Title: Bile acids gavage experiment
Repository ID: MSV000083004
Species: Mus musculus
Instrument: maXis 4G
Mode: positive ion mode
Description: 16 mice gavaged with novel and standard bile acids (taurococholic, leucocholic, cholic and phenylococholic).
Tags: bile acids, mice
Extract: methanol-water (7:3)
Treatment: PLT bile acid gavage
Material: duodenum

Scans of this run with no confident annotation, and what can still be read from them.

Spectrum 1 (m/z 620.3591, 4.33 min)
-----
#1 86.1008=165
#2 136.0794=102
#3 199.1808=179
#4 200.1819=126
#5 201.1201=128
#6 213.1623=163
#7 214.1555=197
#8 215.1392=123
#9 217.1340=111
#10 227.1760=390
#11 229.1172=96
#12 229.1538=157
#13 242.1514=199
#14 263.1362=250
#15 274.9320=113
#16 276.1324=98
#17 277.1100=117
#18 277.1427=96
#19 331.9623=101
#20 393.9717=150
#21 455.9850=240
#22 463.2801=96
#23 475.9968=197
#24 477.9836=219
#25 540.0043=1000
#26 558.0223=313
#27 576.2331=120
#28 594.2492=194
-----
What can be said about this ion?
Best ion formula, uncertain: C31H50N5O8+. A better scan would help confirm this. Much of the strong signal is not assigned to this ion.

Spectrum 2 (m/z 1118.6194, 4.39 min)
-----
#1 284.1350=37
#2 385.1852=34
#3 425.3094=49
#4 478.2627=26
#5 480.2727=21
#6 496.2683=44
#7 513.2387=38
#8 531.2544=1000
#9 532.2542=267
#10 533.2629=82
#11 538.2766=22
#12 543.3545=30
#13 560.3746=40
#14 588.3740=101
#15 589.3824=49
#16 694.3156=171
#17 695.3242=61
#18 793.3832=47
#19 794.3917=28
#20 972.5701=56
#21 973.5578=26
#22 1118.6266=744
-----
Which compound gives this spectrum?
Best ion formula, uncertain: C56H84N11O13+. Much of the strong signal is not assigned to this ion.

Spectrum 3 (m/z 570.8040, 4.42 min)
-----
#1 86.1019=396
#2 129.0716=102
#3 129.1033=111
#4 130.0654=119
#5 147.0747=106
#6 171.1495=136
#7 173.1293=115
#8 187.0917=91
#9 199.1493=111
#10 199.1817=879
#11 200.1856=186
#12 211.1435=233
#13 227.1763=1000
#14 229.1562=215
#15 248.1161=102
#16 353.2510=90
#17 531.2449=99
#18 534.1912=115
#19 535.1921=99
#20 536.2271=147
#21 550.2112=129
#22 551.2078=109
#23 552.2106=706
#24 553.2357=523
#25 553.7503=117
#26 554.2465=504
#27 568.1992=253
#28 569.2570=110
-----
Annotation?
Small ions: 171.1495 C9H19N2O+, 130.0654 C9H8N+. No formula scored well. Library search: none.

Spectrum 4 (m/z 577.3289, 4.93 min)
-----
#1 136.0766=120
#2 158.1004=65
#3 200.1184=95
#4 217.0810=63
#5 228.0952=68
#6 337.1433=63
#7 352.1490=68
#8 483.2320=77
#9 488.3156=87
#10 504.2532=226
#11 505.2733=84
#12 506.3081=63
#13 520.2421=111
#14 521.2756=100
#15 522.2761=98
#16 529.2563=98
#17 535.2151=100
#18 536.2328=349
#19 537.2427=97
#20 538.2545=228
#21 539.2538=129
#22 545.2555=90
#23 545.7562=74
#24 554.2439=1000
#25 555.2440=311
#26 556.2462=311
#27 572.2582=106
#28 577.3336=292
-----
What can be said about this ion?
Small ions: 136.0766 C8H10NO+. No formula scored well. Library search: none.

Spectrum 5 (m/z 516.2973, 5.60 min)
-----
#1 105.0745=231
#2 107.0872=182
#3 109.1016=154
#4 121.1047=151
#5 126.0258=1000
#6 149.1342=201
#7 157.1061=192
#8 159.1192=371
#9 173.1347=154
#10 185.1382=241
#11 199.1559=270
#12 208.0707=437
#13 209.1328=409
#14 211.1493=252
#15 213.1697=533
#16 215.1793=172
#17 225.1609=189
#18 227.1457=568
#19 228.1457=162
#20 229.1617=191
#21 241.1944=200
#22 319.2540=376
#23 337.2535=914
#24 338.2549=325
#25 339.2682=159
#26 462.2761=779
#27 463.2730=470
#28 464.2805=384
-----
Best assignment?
Best ion formula, uncertain: C26H46NO7S+.

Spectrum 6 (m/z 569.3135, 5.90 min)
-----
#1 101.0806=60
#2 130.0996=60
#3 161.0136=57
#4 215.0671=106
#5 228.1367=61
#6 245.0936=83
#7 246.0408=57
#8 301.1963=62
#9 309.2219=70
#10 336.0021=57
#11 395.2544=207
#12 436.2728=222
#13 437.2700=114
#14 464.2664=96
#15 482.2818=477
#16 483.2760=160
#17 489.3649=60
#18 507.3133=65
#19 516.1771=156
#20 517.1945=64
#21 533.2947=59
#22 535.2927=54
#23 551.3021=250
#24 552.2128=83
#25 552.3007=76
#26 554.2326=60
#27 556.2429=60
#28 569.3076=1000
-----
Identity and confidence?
Neutral losses: 2 H2O to 533.2947. Tentative formulas, best first: C30H51O6P2+ 0.18. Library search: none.

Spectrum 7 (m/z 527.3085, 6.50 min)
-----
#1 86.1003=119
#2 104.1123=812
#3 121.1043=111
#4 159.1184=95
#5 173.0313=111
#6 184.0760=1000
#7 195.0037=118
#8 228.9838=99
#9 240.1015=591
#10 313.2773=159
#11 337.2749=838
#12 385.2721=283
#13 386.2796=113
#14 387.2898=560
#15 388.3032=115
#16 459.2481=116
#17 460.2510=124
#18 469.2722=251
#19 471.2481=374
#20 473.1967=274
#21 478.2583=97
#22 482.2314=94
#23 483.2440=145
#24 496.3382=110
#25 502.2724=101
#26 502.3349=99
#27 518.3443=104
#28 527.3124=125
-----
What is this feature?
Neutral losses: C4H8 to 471.2481, C5H8 to 459.2481. No formula scored well. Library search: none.

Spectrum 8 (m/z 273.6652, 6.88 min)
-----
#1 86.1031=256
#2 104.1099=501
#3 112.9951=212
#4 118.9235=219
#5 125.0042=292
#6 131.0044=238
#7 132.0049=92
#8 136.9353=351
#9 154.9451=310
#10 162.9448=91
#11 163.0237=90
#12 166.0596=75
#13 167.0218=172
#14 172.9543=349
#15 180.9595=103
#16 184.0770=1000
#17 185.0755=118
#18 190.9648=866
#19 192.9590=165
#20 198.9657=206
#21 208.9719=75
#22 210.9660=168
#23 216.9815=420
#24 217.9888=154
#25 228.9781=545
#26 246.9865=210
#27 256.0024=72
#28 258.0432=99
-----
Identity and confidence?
Reads as inorganic or metal-containing ion. Estimated probability 0.80.

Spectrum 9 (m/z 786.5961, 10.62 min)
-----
#1 124.0935=49
#2 125.0677=36
#3 146.9825=154
#4 164.9184=36
#5 164.9981=68
#6 166.0917=29
#7 184.0759=1000 C12H10NO+
#8 226.9509=47
#9 263.1595=28
#10 270.9799=47
#11 275.1611=31
#12 296.1555=34
#13 312.0486=66
#14 319.0778=32
#15 323.1571=28
#16 327.1348=33
#17 377.0126=32
#18 446.9681=33
#19 450.0239=32
#20 577.4937=37
#21 599.5020=28
#22 601.4351=31
#23 723.4564=29
#24 783.5674=73
#25 784.5713=108
#26 786.5994=95 C44H85NO8P+ precursor
-----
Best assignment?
Best ion formula, uncertain: C44H85NO8P+. Likely class: Glycerophospholipids. Estimated probability 0.80.

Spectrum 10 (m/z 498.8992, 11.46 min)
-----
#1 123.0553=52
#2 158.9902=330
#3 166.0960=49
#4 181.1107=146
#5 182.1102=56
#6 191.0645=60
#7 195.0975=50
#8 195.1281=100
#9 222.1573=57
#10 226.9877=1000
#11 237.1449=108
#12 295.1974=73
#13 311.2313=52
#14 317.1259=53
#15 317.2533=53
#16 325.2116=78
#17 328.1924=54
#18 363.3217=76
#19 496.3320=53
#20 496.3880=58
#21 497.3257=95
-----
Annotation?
Reads as inorganic or metal-containing ion. A better scan would help confirm this. Estimated probability 0.73.
